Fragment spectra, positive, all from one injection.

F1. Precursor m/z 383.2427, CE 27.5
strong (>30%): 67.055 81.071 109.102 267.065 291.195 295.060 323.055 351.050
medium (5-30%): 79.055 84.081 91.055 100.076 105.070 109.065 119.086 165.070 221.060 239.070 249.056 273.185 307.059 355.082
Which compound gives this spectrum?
By mass alone: 119.086 C9H11+, 109.102 C8H13+, 109.065 C7H9O+, 105.070 C8H9+, 100.076 C5H10NO+, 91.055 C7H7+, 84.081 C5H10N+. Commonly read as 91.055 (benzyl or tropylium), 84.081 (lysine or pipecolate immonium), though other structures fit.

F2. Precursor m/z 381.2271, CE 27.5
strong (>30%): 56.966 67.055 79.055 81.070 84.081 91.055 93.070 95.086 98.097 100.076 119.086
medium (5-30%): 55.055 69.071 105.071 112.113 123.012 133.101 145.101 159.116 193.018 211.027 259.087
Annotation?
By mass alone: 145.101 C11H13+, 133.101 C10H13+, 119.086 C9H11+, 100.076 C5H10NO+, 98.097 C6H12N+, 95.086 C7H11+, 93.070 C7H9+, 91.055 C7H7+, 84.081 C5H10N+. Commonly read as 91.055 (benzyl or tropylium), 84.081 (lysine or pipecolate immonium), though other structures fit.

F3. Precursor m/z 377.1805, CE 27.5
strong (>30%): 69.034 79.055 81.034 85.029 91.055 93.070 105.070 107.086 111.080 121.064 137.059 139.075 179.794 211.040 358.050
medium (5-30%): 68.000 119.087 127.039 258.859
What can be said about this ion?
C17H29O9+; most likely C17H28O9 as [M+H]+. No structure assigned. Confidence 0.89.
Peak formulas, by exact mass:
69.034 C4H5O+
79.055 C6H7+
81.034 C5H5O+
85.029 C4H5O2+
91.055 C7H7+
93.070 C7H9+
105.070 C8H9+
107.086 C8H11+
111.080 C7H11O+
119.087 C9H11+
121.064 C8H9O+
127.039 C6H7O3+
137.059 C8H9O2+
139.075 C8H11O2+

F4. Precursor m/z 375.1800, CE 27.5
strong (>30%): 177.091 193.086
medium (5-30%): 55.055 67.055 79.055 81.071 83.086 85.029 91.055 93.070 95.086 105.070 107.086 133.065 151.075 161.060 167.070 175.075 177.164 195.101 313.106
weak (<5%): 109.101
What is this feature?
C21H27O6+; most likely C21H26O6 as [M+H]+. No structure assigned. Confidence 0.73.
Ranked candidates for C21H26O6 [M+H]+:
Hexahydrocurcumin, COc1cc(CCC(=O)CC(O)CCc2ccc(O)c(OC)c2)ccc1O: 5%
CC=Cc1cc(OC)c(O)c(C(CO)Cc2cc(OC)c(O)c(OC)c2)c1: 4%
COc1cc(C2Oc3c(OC)cc(CCCO)cc3C2C)cc(OC)c1O (in silico): 4%
not listed: 87%
Peak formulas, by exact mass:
55.055 C4H7+
67.055 C5H7+
79.055 C6H7+
81.071 C6H9+
83.086 C6H11+
85.029 C4H5O2+
91.055 C7H7+
93.070 C7H9+
95.086 C7H11+
105.070 C8H9+
107.086 C8H11+
109.101 C8H13+
133.065 C9H9O+
151.075 C9H11O2+
161.060 C10H9O2+
167.070 C9H11O3+
175.075 C11H11O2+
177.091 C11H13O2+
177.164 C13H21+
193.086 C11H13O3+
195.101 C11H15O3+

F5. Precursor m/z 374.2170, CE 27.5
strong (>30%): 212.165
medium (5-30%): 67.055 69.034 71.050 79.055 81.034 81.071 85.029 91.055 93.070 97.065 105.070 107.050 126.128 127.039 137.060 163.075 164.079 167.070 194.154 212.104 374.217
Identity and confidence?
Ion formula probably C18H32NO7+. Confidence 0.76.
Peak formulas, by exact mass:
67.055 C5H7+
69.034 C4H5O+
71.050 C4H7O+
79.055 C6H7+
81.034 C5H5O+
81.071 C6H9+
85.029 C4H5O2+
91.055 C7H7+
93.070 C7H9+
97.065 C6H9O+
105.070 C8H9+
107.050 C7H7O+
126.128 C8H16N+
127.039 C6H7O3+
137.060 C8H9O2+
163.075 C10H11O2+
167.070 C9H11O3+
194.154 C12H20NO+
212.165 C12H22NO2+
374.217 C18H32NO7+ (precursor)

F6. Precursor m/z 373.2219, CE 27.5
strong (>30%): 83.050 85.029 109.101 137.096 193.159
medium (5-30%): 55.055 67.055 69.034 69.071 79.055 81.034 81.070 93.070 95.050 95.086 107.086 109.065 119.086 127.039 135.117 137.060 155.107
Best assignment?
C19H33O7+; most likely C19H32O7 as [M+H]+. No structure assigned. Confidence 0.82.
Peak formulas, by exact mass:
55.055 C4H7+
67.055 C5H7+
69.034 C4H5O+
69.071 C5H9+
79.055 C6H7+
81.034 C5H5O+
81.070 C6H9+
83.050 C5H7O+
85.029 C4H5O2+
93.070 C7H9+
95.050 C6H7O+
95.086 C7H11+
107.086 C8H11+
109.065 C7H9O+
109.101 C8H13+
119.086 C9H11+
127.039 C6H7O3+
135.117 C10H15+
137.060 C8H9O2+
137.096 C9H13O+
155.107 C9H15O2+
193.159 C13H21O+

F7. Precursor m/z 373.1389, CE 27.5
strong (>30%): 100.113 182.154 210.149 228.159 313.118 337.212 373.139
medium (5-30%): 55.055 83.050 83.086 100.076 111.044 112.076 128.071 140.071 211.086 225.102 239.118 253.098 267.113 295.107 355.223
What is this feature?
Losses from the precursor: C2H4O2 to 313.118, C6H10O5 to 211.086. By mass alone: 140.071 C7H10NO2+, 128.071 C6H10NO2+, 112.076 C6H10NO+, 111.044 C6H7O2+, 100.113 C6H14N+, 100.076 C5H10NO+.

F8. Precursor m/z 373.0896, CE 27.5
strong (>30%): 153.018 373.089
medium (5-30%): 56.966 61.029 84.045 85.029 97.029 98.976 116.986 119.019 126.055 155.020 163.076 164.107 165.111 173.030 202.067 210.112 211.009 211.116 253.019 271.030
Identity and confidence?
By mass alone: 126.055 C6H8NO2+, 97.029 C5H5O2+, 85.029 C4H5O2+, 84.045 C4H6NO+. Commonly read as 84.045 (glutamate or glutamine fragment), though other structures fit.

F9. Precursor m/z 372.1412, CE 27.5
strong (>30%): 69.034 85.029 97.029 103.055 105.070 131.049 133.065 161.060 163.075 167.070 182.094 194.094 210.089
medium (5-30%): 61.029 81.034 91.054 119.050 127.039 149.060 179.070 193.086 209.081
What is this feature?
Losses from the precursor: C6H10O5 to 210.089. By mass alone: 127.039 C6H7O3+, 105.070 C8H9+, 103.055 C8H7+, 91.054 C7H7+, 81.034 C5H5O+. Commonly read as 91.054 (benzyl or tropylium), though other structures fit.

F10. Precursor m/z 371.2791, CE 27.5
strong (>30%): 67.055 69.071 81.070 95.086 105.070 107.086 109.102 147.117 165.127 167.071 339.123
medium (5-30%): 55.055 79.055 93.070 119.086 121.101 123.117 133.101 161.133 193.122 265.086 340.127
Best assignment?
Ion formula probably C21H39O5+. Confidence 0.67.
Peak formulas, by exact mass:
55.055 C4H7+
67.055 C5H7+
69.071 C5H9+
79.055 C6H7+
81.070 C6H9+
93.070 C7H9+
95.086 C7H11+
105.070 C8H9+
107.086 C8H11+
109.102 C8H13+
119.086 C9H11+
121.101 C9H13+
123.117 C9H15+
133.101 C10H13+
147.117 C11H15+
161.133 C12H17+
165.127 C11H17O+
167.071 C9H11O3+
193.122 C12H17O2+

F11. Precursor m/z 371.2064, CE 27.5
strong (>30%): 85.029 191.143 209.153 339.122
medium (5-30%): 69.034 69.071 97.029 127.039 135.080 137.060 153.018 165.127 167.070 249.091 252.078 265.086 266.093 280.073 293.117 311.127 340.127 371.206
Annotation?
C19H31O7+; most likely C19H30O7 as [M+H]+. No structure assigned. Confidence 0.76.
Peak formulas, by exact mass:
69.034 C4H5O+
69.071 C5H9+
85.029 C4H5O2+
97.029 C5H5O2+
127.039 C6H7O3+
135.080 C9H11O+
137.060 C8H9O2+
153.018 C7H5O4+
165.127 C11H17O+
167.070 C9H11O3+
191.143 C13H19O+
209.153 C13H21O2+
371.206 C19H31O7+ (precursor)

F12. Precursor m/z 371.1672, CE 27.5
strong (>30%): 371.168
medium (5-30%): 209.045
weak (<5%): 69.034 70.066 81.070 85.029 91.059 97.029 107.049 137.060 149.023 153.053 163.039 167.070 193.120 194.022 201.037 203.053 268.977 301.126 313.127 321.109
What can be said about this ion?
By mass alone: 107.049 C7H7O+, 97.029 C5H5O2+, 85.029 C4H5O2+, 81.070 C6H9+, 70.066 C4H8N+, 69.034 C4H5O+. Ranked ion formulas (unconfirmed): C16H28NaO8+ (63% of fragment height).

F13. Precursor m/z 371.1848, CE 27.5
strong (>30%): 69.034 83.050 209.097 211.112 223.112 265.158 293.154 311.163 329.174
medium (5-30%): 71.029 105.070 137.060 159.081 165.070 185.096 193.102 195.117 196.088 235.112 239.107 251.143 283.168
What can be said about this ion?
Ion formula probably C22H27O5+. Confidence 0.83.
Peak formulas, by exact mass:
69.034 C4H5O+
83.050 C5H7O+
105.070 C8H9+
137.060 C8H9O2+
159.081 C11H11O+
165.070 C13H9+
185.096 C13H13O+
193.102 C15H13+
195.117 C15H15+
196.088 C14H12O+•
209.097 C15H13O+
211.112 C15H15O+
223.112 C16H15O+
235.112 C17H15O+
239.107 C16H15O2+
251.143 C18H19O+
293.154 C20H21O2+ (C2H6O3 lost)
329.174 C20H25O4+ (C2H2O lost)

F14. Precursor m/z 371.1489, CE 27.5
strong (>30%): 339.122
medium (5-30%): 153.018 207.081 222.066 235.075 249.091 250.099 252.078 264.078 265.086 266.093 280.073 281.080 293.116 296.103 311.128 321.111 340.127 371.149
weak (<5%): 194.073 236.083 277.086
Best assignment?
C21H23O6+; most likely C21H22O6 as [M+H]+. No structure assigned. Confidence 0.80.
Peak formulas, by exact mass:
153.018 C7H5O4+
207.081 C15H11O+
235.075 C16H11O2+
249.091 C17H13O2+
252.078 C16H12O3+•
265.086 C17H13O3+
277.086 C18H13O3+ (C3H10O3 lost)
280.073 C17H12O4+•
281.080 C17H13O4+ (C4H10O2 lost)
311.128 C19H19O4+ (C2H4O2 lost)
339.122 C20H19O5+ (CH4O lost)
371.149 C21H23O6+ (precursor)

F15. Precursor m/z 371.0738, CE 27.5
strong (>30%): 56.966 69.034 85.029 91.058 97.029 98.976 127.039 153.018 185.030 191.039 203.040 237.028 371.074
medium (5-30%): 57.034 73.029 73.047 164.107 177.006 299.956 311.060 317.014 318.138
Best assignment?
By mass alone: 164.107 C10H14NO+, 127.039 C6H7O3+, 97.029 C5H5O2+, 57.034 C3H5O+.

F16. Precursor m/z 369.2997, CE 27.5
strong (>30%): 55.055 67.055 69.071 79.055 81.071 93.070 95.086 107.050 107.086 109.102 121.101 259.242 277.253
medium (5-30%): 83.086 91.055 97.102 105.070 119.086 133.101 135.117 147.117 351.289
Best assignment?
Losses from the precursor: H2O to 351.289. By mass alone: 147.117 C11H15+, 135.117 C10H15+, 133.101 C10H13+, 121.101 C9H13+, 119.086 C9H11+, 109.102 C8H13+, 107.086 C8H11+, 107.050 C7H7O+, 105.070 C8H9+, 97.102 C7H13+, 95.086 C7H11+, 93.070 C7H9+, 83.086 C6H11+.

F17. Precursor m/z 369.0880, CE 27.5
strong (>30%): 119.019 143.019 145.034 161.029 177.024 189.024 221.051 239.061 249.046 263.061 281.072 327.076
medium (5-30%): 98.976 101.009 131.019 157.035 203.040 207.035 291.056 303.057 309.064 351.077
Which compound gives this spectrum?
Losses from the precursor: H2O to 351.077, C6H10O5 to 207.035, C6H12O6 to 189.024.

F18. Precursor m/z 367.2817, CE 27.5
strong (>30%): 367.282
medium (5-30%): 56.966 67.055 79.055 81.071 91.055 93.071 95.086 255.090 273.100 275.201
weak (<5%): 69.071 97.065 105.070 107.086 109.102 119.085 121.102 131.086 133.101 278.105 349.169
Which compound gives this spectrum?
By mass alone: 133.101 C10H13+, 131.086 C10H11+, 121.102 C9H13+, 119.085 C9H11+, 109.102 C8H13+, 107.086 C8H11+, 105.070 C8H9+, 97.065 C6H9O+, 95.086 C7H11+, 91.055 C7H7+. Commonly read as 91.055 (benzyl or tropylium), though other structures fit.

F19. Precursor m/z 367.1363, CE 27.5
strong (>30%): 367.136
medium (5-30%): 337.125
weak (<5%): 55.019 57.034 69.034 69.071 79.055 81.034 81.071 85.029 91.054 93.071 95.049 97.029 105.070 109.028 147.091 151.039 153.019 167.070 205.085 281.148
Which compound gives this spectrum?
C16H24NaO8+; most likely C16H24O8 as [M+Na]+. No structure assigned. Confidence 0.97.
Peak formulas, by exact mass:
55.019 C3H3O+
57.034 C3H5O+
69.034 C4H5O+
69.071 C5H9+
79.055 C6H7+
81.034 C5H5O+
81.071 C6H9+
85.029 C4H5O2+
91.054 C7H7+
93.071 C7H9+
95.049 C6H7O+
97.029 C5H5O2+
105.070 C8H9+
109.028 C6H5O2+
151.039 C8H7O3+
153.019 C7H5O4+
167.070 C9H11O3+
205.085 C12H13O3+
367.136 C16H24NaO8+ (precursor)

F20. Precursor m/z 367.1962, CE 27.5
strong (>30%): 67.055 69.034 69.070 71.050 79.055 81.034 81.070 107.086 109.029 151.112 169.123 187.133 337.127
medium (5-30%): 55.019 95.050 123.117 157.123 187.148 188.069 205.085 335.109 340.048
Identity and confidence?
Ion formula probably C16H31O9+. Confidence 0.83.
Ranked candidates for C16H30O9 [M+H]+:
7-Methyl-3-methylene-1,2,6,7-octanetetrol 2-glucoside, C=C(CCC(O)C(C)(C)O)C(CO)OC1OC(CO)C(O)C(O)C1O: 25%
3-O-mannosyl-3,5-dihydrodecanoic acid, CCCCCC(O)CC(CC(=O)O)OC1OC(CO)C(O)C(O)C1O: 11%
C=C(CCC(O)C(C)(C)OC1OC(CO)C(O)C(O)C1O)C(O)CO: 6%
C=C(CCC(O)C(C)(C)O)C(O)COC1OC(CO)C(O)C(O)C1O: 6%
C=C(CCC(O)C(C)(C)O)C(O)C(O)C1OC(CO)C(O)C(O)C1O: 4%
not listed: 48%
Peak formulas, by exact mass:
55.019 C3H3O+
67.055 C5H7+
69.034 C4H5O+
69.070 C5H9+
71.050 C4H7O+
79.055 C6H7+
81.034 C5H5O+
81.070 C6H9+
95.050 C6H7O+
107.086 C8H11+
109.029 C6H5O2+
123.117 C9H15+
151.112 C10H15O+
157.123 C9H17O2+
169.123 C10H17O2+
187.133 C10H19O3+
187.148 C14H19+

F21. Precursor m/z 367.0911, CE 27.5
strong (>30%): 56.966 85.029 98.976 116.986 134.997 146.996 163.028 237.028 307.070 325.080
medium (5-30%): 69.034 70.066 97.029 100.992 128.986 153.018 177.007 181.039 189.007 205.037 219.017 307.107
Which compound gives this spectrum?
Reads as calcium adduct ion (CaC12H23O10+). Confidence 0.58.

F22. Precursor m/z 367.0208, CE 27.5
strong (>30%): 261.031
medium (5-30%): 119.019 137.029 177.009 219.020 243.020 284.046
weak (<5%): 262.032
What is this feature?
Ranked ion formulas (unconfirmed): C12H12N2NaO8S+ (78% of fragment height).

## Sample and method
Study organism: Triadica sebifera
Instrument: Q Exactive
Study: Reference metabolome of Triadica sebifera, several tissues, redundant spectra removed
